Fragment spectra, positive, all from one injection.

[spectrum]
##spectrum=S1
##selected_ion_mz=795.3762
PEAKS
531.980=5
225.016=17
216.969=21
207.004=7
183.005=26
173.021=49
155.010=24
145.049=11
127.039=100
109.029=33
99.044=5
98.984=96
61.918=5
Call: Ion formula probably C33H64O19P+. Confidence 0.54.
Peaks:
98.984 = H4O4P+
99.044 = C5H7O2+
109.029 = C6H5O2+
127.039 = C6H7O3+
145.049 = C6H9O4+
155.010 = C3H8O5P+
173.021 = C3H10O6P+
183.005 = C4H8O6P+
207.004 = C6H8O6P+
225.016 = C6H10O7P+

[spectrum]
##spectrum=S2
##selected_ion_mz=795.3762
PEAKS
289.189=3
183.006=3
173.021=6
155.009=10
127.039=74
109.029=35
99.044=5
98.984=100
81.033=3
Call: Ion formula probably C33H64O19P+. Confidence 0.54.
Peaks:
98.984 = H4O4P+
99.044 = C5H7O2+
109.029 = C6H5O2+
127.039 = C6H7O3+
173.021 = C3H10O6P+

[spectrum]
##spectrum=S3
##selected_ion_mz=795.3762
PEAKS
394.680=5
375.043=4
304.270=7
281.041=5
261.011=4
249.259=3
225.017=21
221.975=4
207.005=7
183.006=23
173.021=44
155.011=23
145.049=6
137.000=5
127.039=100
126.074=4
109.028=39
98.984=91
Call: Ion formula probably C33H64O19P+. Confidence 0.54.
Peaks:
98.984 = H4O4P+
109.028 = C6H5O2+
127.039 = C6H7O3+
137.000 = C3H6O4P+
145.049 = C6H9O4+
155.011 = C3H8O5P+
173.021 = C3H10O6P+
183.006 = C4H8O6P+
207.005 = C6H8O6P+
225.017 = C6H10O7P+
281.041 = C9H14O8P+

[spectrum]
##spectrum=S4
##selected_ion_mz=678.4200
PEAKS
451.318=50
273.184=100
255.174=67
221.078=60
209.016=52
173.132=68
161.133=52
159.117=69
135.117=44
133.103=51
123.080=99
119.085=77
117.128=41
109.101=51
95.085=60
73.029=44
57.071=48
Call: The ion is C37H60NO10+. This scan alone may not settle the call. Confidence 0.95.
Peaks:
57.071 = C4H9+
73.029 = C3H5O2+
95.085 = C7H11+
109.101 = C8H13+
117.128 = C7H17O+
119.085 = C9H11+
123.080 = C8H11O+
135.117 = C10H15+
159.117 = C12H15+
161.133 = C12H17+
173.132 = C13H17+
255.174 = C18H23O+
273.184 = C18H25O2+

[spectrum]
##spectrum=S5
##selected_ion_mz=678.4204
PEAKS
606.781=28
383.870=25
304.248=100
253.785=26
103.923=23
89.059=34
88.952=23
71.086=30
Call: The ion is C37H60NO10+. This scan alone may not settle the call. Confidence 0.95.
Peaks:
71.086 = C5H11+
304.248 = C16H34NO4+

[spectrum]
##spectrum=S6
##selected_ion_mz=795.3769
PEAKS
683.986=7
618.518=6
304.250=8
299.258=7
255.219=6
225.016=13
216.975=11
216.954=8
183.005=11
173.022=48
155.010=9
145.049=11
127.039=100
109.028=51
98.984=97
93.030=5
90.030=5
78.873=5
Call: Ion formula probably C33H64O19P+. Confidence 0.54.
Peaks:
98.984 = H4O4P+
109.028 = C6H5O2+
127.039 = C6H7O3+
145.049 = C6H9O4+
155.010 = C3H8O5P+
173.022 = C3H10O6P+
183.005 = C4H8O6P+
216.975 = C3H6O9P+
225.016 = C6H10O7P+
299.258 = C18H35O3+

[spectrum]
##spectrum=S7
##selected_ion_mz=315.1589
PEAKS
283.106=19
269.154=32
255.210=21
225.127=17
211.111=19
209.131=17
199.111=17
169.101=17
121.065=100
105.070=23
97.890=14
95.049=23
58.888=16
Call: Ion formula probably C19H23O4+. Confidence 0.85.
Peaks:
95.049 = C6H7O+
105.070 = C8H9+
121.065 = C8H9O+ loss of C11H14O3
169.101 = C13H13+ loss of C6H10O4
199.111 = C14H15O+ loss of C5H8O3
211.111 = C15H15O+ loss of C4H8O3
225.127 = C16H17O+ loss of C3H6O3
269.154 = C18H21O2+ loss of CH2O2

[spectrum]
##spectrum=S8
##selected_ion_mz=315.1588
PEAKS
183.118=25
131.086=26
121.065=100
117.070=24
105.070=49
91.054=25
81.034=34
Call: C19H23O4+; most likely C19H22O4 as [M+H]+. No structure assigned. Confidence 0.75.
Ranked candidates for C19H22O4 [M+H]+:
CC12CCC3C(=O)OC(c4ccoc4)CC3(C)C1CC=CC2=O: 0.41
Dehydrocrotonin, CC1=CC(=O)CC2C1CCC(C)C21CC(c2ccoc2)OC1=O: 0.10
CC1=C2CCC(C)C3(COC(c4ccoc4)C3=O)C2CC(=O)C1: 0.07
other: 0.42
Peaks:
81.034 = C5H5O+
91.054 = C7H7+
105.070 = C8H9+
117.070 = C9H9+ loss of C10H14O4
121.065 = C8H9O+ loss of C11H14O3
131.086 = C10H11+ loss of C9H12O4

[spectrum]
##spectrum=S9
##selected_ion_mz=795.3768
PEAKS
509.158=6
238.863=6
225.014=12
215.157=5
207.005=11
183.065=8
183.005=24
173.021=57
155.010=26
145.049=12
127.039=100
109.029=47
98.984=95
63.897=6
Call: Ion formula probably C33H64O19P+. Confidence 0.54.
Peaks:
98.984 = H4O4P+
109.029 = C6H5O2+
127.039 = C6H7O3+
145.049 = C6H9O4+
155.010 = C3H8O5P+
173.021 = C3H10O6P+
183.005 = C4H8O6P+
183.065 = C9H11O4+
207.005 = C6H8O6P+

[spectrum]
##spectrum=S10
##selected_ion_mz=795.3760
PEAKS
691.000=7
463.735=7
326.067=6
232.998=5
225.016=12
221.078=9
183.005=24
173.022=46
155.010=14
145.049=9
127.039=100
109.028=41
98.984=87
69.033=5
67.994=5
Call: Ion formula probably C33H64O19P+. Confidence 0.54.
Peaks:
69.033 = C4H5O+
98.984 = H4O4P+
109.028 = C6H5O2+
127.039 = C6H7O3+
145.049 = C6H9O4+
155.010 = C3H8O5P+
173.022 = C3H10O6P+
183.005 = C4H8O6P+
225.016 = C6H10O7P+

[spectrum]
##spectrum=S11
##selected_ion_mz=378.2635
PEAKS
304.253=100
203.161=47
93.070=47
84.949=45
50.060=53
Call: Ion formula probably C22H36NO4+. Much of the strong signal is not assigned to this ion.

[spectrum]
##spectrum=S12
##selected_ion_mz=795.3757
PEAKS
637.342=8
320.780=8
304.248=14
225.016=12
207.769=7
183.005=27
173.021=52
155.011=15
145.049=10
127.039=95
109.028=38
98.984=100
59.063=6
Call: Ion formula probably C33H64O19P+. Confidence 0.54.
Peaks:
98.984 = H4O4P+
109.028 = C6H5O2+
127.039 = C6H7O3+
145.049 = C6H9O4+
155.011 = C3H8O5P+
173.021 = C3H10O6P+
183.005 = C4H8O6P+
225.016 = C6H10O7P+
637.342 = C30H53O14+ loss of C3H11O5P

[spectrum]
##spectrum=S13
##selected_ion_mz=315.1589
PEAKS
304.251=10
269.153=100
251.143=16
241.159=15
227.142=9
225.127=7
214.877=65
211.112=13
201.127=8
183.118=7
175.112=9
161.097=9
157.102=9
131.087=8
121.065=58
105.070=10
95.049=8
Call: C19H23O4+; most likely C19H22O4 as [M+H]+. No structure assigned. Class: Prenol lipids. Confidence 0.89.
Ranked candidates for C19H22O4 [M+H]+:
CC1=C2CCC(C)C3(COC(c4ccoc4)C3=O)C2CC(=O)C1: 0.30
CC12CCC3C(=O)OC(c4ccoc4)CC3(C)C1CC=CC2=O: 0.30
Dehydrocrotonin, CC1=CC(=O)CC2C1CCC(C)C21CC(c2ccoc2)OC1=O: 0.13
CC1CCC2=C(C=O)CCCC2C12CC(c1ccoc1)OC2=O: 0.05
other: 0.22
Peaks:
95.049 = C6H7O+
105.070 = C8H9+
121.065 = C8H9O+ loss of C11H14O3
157.102 = C12H13+ loss of C7H10O4
161.097 = C11H13O+ loss of C8H10O3
175.112 = C12H15O+ loss of C7H8O3
183.118 = C14H15+ loss of C5H8O4
201.127 = C14H17O+ loss of C5H6O3
211.112 = C15H15O+ loss of C4H8O3
225.127 = C16H17O+ loss of C3H6O3
227.142 = C16H19O+ loss of C3H4O3
241.159 = C17H21O+ loss of C2H2O3
251.143 = C18H19O+ loss of CH2O2 + H2O
269.153 = C18H21O2+ loss of CH2O2

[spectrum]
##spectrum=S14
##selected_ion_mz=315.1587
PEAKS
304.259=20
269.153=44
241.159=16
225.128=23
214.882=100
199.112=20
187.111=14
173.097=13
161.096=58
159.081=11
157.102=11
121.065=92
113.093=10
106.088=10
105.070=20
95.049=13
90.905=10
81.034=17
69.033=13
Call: The ion is C19H23O4+. Confidence 0.94.
Ranked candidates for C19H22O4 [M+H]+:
Dehydrocrotonin, CC1=CC(=O)CC2C1CCC(C)C21CC(c2ccoc2)OC1=O: 0.16
CC1=C2CCC(C)C3(COC(c4ccoc4)C3=O)C2CC(=O)C1: 0.07
CC1=CC(=O)CC2C1CCC(C)C21COC(c2ccoc2)C1=O: 0.03
other: 0.74
Peaks:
69.033 = C4H5O+
81.034 = C5H5O+
95.049 = C6H7O+
105.070 = C8H9+
121.065 = C8H9O+ loss of C11H14O3
157.102 = C12H13+ loss of C7H10O4
159.081 = C11H11O+ loss of C8H12O3
161.096 = C11H13O+ loss of C8H10O3
187.111 = C13H15O+ loss of C6H8O3
199.112 = C14H15O+ loss of C5H8O3
241.159 = C17H21O+ loss of C2H2O3
269.153 = C18H21O2+ loss of CH2O2

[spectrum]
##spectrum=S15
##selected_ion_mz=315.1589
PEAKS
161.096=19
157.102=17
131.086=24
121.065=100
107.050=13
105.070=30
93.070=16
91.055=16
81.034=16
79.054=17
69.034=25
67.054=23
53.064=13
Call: C19H23O4+; most likely C19H22O4 as [M+H]+. No structure assigned. Confidence 0.76.
Ranked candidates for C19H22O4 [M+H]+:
CC12CCC3C(=O)OC(c4ccoc4)CC3(C)C1CC=CC2=O: 0.41
Dehydrocrotonin, CC1=CC(=O)CC2C1CCC(C)C21CC(c2ccoc2)OC1=O: 0.10
CC1=C2CCC(C)C3(COC(c4ccoc4)C3=O)C2CC(=O)C1: 0.07
other: 0.42
Peaks:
67.054 = C5H7+
69.034 = C4H5O+
79.054 = C6H7+
81.034 = C5H5O+
91.055 = C7H7+
93.070 = C7H9+
105.070 = C8H9+
107.050 = C7H7O+
121.065 = C8H9O+ loss of C11H14O3
131.086 = C10H11+ loss of C9H12O4
157.102 = C12H13+ loss of C7H10O4
161.096 = C11H13O+ loss of C8H10O3

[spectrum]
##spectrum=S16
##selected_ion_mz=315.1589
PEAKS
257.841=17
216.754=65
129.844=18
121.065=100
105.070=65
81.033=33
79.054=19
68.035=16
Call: Ion formula probably C19H23O4+. Confidence 0.68.
Ranked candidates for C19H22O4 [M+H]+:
CC12CCC3C(CCC4=CC(=O)C=CC43C)C1C(=O)CC(=O)O2: 0.12
other: 0.88
Peaks:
79.054 = C6H7+
81.033 = C5H5O+
105.070 = C8H9+
121.065 = C8H9O+ loss of C11H14O3
